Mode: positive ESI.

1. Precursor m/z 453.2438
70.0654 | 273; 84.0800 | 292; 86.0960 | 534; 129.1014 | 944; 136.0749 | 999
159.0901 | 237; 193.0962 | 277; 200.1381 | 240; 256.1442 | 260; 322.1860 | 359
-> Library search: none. No confident formula. Fragments with one fitting formula: 86.0960 C5H12N+, 84.0800 C5H10N+, 70.0654 C4H8N+. Eluted at 3.9 min.

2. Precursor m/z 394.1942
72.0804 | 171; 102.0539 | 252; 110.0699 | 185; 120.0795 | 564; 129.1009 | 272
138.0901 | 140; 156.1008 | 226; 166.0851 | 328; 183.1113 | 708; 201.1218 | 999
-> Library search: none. No confident formula. Fragments with one fitting formula: 72.0804 C4H10N+. Eluted at 3.4 min.

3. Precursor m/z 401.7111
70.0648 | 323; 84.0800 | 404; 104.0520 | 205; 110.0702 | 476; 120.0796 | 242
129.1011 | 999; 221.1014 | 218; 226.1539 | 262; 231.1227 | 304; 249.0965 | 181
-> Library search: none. No confident formula. Fragments with one fitting formula: 84.0800 C5H10N+, 70.0648 C4H8N+. Eluted at 3.4 min.

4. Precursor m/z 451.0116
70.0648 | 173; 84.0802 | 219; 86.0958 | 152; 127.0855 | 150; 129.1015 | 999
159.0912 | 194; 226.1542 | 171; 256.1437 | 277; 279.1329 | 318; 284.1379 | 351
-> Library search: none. No confident formula. Fragments with one fitting formula: 159.0912 C10H11N2+, 86.0958 C5H12N+, 84.0802 C5H10N+, 70.0648 C4H8N+. Eluted at 3.7 min.

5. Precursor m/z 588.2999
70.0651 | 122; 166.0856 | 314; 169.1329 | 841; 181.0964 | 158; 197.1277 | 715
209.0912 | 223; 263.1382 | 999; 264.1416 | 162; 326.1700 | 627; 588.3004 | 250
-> [M+H]+ of C29H41N5O8; probably CC(C)C(NC(=O)C1CCCN1)C(=O)NC(CCC(=O)O)C(=O)N1CCCC1C(=O)NC(Cc1ccccc1)C(=O)O or a near isomer. Likely class: Polypeptides. Estimated probability 0.80. Eluted at 3.7 min.
Peaks:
70.0651 C4H8N+
166.0856 C9H12NO2+
169.1329 C9H17N2O+
181.0964 C9H13N2O2+
197.1277 C10H17N2O2+
209.0912 C10H13N2O3+
263.1382 C14H19N2O3+
326.1700 C15H24N3O5+
588.3004 C29H42N5O8+ (precursor)
Candidates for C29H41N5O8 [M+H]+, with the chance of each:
CC(C)C(NC(=O)C1CCCN1)C(=O)NC(CCC(=O)O)C(=O)N1CCCC1C(=O)NC(Cc1ccccc1)C(=O)O: 80%
something else: 20%

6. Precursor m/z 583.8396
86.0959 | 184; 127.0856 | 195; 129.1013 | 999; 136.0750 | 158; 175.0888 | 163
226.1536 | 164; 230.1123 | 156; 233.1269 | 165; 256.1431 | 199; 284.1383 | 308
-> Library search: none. No confident formula. Fragments with one fitting formula: 86.0959 C5H12N+. Eluted at 4.0 min.

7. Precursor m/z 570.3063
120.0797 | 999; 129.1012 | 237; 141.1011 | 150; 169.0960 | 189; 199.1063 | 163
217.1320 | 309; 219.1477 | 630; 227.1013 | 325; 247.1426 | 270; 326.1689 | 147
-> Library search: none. No confident formula. Eluted at 4.0 min.

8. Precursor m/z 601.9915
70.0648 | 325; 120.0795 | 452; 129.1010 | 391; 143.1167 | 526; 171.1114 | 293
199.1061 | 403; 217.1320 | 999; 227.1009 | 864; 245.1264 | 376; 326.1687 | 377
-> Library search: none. No confident formula. Fragments with one fitting formula: 70.0648 C4H8N+. Eluted at 4.0 min.

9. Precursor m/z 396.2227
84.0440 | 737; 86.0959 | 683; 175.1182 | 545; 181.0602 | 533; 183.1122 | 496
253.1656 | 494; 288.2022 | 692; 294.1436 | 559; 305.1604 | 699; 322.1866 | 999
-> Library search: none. No confident formula. Fragments with one fitting formula: 86.0959 C5H12N+, 84.0440 C4H6NO+. Eluted at 3.9 min.

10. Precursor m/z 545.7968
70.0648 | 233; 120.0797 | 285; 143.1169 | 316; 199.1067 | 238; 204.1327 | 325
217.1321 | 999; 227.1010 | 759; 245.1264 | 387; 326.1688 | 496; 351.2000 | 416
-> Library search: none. No confident formula. Fragments with one fitting formula: 70.0648 C4H8N+. Eluted at 4.0 min.

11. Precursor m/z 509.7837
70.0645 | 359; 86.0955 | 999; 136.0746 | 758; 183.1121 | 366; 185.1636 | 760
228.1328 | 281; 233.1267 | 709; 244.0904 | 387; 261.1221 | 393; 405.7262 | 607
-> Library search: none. No confident formula. Fragments with one fitting formula: 70.0645 C4H8N+. Eluted at 4.0 min.

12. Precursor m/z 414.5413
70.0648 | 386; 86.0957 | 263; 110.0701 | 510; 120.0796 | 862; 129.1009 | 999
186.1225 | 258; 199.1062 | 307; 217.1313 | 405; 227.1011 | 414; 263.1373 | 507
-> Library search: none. No confident formula. Fragments with one fitting formula: 86.0957 C5H12N+, 70.0648 C4H8N+. Eluted at 3.6 min.

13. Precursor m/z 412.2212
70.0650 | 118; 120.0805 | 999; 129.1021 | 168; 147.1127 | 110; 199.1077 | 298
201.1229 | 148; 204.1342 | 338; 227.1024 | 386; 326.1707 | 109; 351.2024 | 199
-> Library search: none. No confident formula. Fragments with one fitting formula: 147.1127 C6H15N2O2+, 70.0650 C4H8N+. Eluted at 3.7 min.

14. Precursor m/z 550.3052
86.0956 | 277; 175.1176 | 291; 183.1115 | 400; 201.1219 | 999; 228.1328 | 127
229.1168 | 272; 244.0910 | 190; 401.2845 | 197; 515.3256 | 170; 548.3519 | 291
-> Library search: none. No confident formula. Eluted at 3.6 min.

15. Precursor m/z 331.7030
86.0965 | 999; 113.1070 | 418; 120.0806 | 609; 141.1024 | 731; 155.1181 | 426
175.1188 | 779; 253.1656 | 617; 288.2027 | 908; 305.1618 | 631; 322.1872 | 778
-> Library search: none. No confident formula. Fragments with one fitting formula: 113.1070 C6H13N2+, 86.0965 C5H12N+. Eluted at 3.9 min.

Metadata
Source given for the study: food metagenome
Mass spectrometer: maXis
Preparation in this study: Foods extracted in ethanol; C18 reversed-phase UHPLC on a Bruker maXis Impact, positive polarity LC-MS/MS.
Material: food
Extract: ethanol
Method: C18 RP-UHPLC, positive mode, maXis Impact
Dose: 10x dilution
Project: FOOD Project - Plate 1
Keywords: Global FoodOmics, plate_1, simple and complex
